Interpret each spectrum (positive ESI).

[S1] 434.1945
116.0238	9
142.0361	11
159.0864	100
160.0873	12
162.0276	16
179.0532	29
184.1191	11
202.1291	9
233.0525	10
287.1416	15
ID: Ion formula C18H32N3O7S+; adduct and structure open. This scan alone may not settle the call. RT = 204 s

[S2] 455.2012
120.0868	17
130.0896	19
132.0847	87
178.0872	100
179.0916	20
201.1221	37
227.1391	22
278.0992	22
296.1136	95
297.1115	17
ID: No annotation. RT = 196 s

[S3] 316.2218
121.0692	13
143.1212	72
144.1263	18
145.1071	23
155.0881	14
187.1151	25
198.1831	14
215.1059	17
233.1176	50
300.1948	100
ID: Tentative composition C15H30N3O4+. This spectrum alone may not be enough to confirm it. Some main peaks are unassigned, so the spectrum may be mixed. RT = 203 s

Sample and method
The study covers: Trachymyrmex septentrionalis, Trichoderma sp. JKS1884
Instrument: maXis
This injection: extract: dichloromethane:methanol 2:1; treatment: untreated (dry); time: day 2; material: fungus garden
Title: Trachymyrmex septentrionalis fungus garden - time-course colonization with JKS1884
